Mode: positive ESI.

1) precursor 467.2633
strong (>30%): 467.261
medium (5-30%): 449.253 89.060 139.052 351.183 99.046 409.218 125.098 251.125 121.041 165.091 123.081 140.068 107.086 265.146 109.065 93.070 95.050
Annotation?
Likely formula C23H40O8 ([M+Na]+, ion C23H40NaO8+). A better scan would help confirm this. Eluted at 3.4 min.
Fragment ions: 467.261 precursor; 449.253 C23H38NaO7+; 409.218 C20H34NaO7+; 251.125 C12H20NaO4+; 165.091 C10H13O2+; 123.081 C8H11O+; 109.065 C7H9O+; 107.086 C8H11+; 95.050 C6H7O+; 93.070 C7H9+; 89.060 C4H9O2+

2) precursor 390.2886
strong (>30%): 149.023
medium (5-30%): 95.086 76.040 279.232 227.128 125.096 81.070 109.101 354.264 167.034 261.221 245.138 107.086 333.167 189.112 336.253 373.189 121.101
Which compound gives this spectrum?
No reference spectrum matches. No confident formula. By mass alone: 125.096 C8H13O+, 121.101 C9H13+, 109.101 C8H13+, 107.086 C8H11+, 95.086 C7H11+, 81.070 C6H9+, 76.040 C2H6NO2+. Eluted at 3.4 min.

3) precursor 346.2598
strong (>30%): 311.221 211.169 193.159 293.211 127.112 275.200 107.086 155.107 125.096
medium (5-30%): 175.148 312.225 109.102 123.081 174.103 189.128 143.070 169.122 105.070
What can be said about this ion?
Likely formula C18H32O5 ([M+NH4]+, ion C18H36NO5+). Eluted at 3.4 min.
Fragment ions: 311.221 C18H31O4+; 293.211 C18H29O3+; 275.200 C18H27O2+; 211.169 C13H23O2+; 189.128 C13H17O+; 175.148 C13H19+; 169.122 C10H17O2+; 155.107 C9H15O2+; 143.070 C7H11O3+; 127.112 C8H15O+; 125.096 C8H13O+; 123.081 C8H11O+; 109.102 C8H13+; 107.086 C8H11+; 105.070 C8H9+

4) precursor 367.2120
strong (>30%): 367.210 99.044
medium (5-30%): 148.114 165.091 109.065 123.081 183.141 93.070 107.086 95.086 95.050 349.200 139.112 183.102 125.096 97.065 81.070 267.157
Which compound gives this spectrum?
Best ion formula, uncertain: C20H31O6+. Eluted at 3.4 min.
Fragment ions: 367.210 precursor; 349.200 C20H29O5+; 183.102 C10H15O3+; 165.091 C10H13O2+; 139.112 C9H15O+; 125.096 C8H13O+; 123.081 C8H11O+; 109.065 C7H9O+; 107.086 C8H11+; 99.044 C5H7O2+; 97.065 C6H9O+; 95.086 C7H11+; 95.050 C6H7O+; 93.070 C7H9+; 81.070 C6H9+

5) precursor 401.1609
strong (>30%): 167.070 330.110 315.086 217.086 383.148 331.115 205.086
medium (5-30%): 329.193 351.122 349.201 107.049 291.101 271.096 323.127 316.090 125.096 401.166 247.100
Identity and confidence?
Composition C22H25O7+; not identified further. A better scan would help confirm this. Eluted at 3.4 min.
Fragment ions: 383.148 C22H23O6+; 351.122 C21H19O5+; 330.110 C18H18O6+•; 323.127 C20H19O4+; 315.086 C17H15O6+; 291.101 C19H15O3+; 271.096 C16H15O4+; 217.086 C13H13O3+; 205.086 C12H13O3+; 167.070 C9H11O3+; 125.096 C8H13O+; 107.049 C7H7O+
Chance of each structure for C22H26O8 [M+H-H2O]+: syringaresinol, COc1cc(C2OCC3C(c4cc(OC)c(O)c(OC)c4)OCC23)cc(OC)c1O, p=0.30; not listed, p=0.70

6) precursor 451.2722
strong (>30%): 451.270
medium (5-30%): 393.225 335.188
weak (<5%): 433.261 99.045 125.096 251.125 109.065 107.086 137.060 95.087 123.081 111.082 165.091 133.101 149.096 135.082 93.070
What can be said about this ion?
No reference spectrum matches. No confident formula. By mass alone: 149.096 C10H13O+, 133.101 C10H13+, 125.096 C8H13O+, 123.081 C8H11O+, 109.065 C7H9O+, 107.086 C8H11+, 99.045 C5H7O2+, 93.070 C7H9+. Eluted at 3.5 min.

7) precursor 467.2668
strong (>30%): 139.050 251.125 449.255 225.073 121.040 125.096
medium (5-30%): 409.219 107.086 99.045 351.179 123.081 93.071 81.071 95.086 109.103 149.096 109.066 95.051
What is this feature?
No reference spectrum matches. No confident formula. By mass alone: 149.096 C10H13O+, 139.050 C6H7N2O2+, 125.096 C8H13O+, 123.081 C8H11O+, 107.086 C8H11+, 99.045 C5H7O2+, 95.086 C7H11+, 81.071 C6H9+. Eluted at 3.5 min.

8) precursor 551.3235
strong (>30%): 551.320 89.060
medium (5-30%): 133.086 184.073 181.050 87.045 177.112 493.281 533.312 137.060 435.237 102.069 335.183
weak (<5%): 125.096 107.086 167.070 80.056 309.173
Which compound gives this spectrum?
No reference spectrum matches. No confident formula. Losses from the precursor: H2O to 533.312. By mass alone: 133.086 C6H13O3+, 125.096 C8H13O+, 107.086 C8H11+, 89.060 C4H9O2+, 87.045 C4H7O2+. Eluted at 3.5 min.

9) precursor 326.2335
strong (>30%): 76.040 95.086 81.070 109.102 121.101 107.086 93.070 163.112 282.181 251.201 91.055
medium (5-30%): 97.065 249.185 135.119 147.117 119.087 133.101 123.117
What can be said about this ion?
A weak lead: FA 16:2;O amide of glycine, C18H31NO4, [M+H]+. Eluted at 3.5 min.
Fragment ions: 251.201 C16H27O2+; 249.185 C16H25O2+; 163.112 C11H15O+; 147.117 C11H15+; 133.101 C10H13+; 123.117 C9H15+; 121.101 C9H13+; 109.102 C8H13+; 107.086 C8H11+; 97.065 C6H9O+; 95.086 C7H11+; 93.070 C7H9+; 91.055 C7H7+; 81.070 C6H9+; 76.040 C2H6NO2+

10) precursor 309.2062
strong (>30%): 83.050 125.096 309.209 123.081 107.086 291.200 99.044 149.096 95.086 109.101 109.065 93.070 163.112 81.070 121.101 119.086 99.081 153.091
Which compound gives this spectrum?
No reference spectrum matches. No confident formula. By mass alone: 149.096 C10H13O+, 125.096 C8H13O+, 123.081 C8H11O+, 121.101 C9H13+, 119.086 C9H11+, 109.101 C8H13+, 109.065 C7H9O+, 107.086 C8H11+, 99.081 C6H11O+, 99.044 C5H7O2+, 95.086 C7H11+, 93.070 C7H9+, 83.050 C5H7O+, 81.070 C6H9+. Eluted at 3.5 min.

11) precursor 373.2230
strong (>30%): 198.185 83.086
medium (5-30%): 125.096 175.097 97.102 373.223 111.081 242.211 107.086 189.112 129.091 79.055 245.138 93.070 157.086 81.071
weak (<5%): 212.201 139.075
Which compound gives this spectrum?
Best ion formula, uncertain: C19H33O7+. A better scan would help confirm this. Eluted at 3.6 min.

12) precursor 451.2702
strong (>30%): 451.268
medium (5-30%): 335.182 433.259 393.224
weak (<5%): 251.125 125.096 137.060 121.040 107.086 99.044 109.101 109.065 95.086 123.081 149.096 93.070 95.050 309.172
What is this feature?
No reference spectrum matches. No confident formula. Losses from the precursor: H2O to 433.259. By mass alone: 149.096 C10H13O+, 125.096 C8H13O+, 123.081 C8H11O+, 109.101 C8H13+, 109.065 C7H9O+, 107.086 C8H11+, 99.044 C5H7O2+, 95.086 C7H11+, 95.050 C6H7O+, 93.070 C7H9+. Eluted at 3.6 min.

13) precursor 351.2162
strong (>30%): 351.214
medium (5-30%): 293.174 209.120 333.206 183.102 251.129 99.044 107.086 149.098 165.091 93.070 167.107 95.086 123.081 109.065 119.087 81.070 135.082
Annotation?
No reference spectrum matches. No confident formula. Losses from the precursor: H2O to 333.206. By mass alone: 123.081 C8H11O+, 109.065 C7H9O+, 107.086 C8H11+, 99.044 C5H7O2+, 95.086 C7H11+, 93.070 C7H9+, 81.070 C6H9+. Eluted at 3.6 min.

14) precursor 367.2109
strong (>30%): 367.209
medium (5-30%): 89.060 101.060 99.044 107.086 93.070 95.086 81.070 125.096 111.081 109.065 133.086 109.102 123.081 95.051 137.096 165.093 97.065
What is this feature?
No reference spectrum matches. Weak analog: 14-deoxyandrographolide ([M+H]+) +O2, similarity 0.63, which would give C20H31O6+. Tentative formulas, best first: C20H31O6+, score 0.74. Assuming C20H31O6+: peaks explained: 137.096 C9H13O+, 133.086 C6H13O3+, 125.096 C8H13O+, 123.081 C8H11O+, 111.081 C7H11O+, 109.102 C8H13+, 109.065 C7H9O+, 107.086 C8H11+, 101.060 C5H9O2+, 99.044 C5H7O2+, 97.065 C6H9O+, 95.086 C7H11+, 93.070 C7H9+, 89.060 C4H9O2+, 81.070 C6H9+. Eluted at 3.6 min.

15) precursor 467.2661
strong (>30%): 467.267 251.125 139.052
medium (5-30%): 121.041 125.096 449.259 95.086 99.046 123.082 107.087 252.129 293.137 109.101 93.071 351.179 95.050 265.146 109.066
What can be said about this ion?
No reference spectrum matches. No confident formula. By mass alone: 125.096 C8H13O+, 109.101 C8H13+, 95.086 C7H11+, 95.050 C6H7O+. Eluted at 3.6 min.

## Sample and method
Listed for the study as a whole: Homo sapiens, environmental samples
MS platform: Orbitrap (Q-Exactive)
Study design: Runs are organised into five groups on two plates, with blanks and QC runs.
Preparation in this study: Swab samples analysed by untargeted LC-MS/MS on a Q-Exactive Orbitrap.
Material: swab
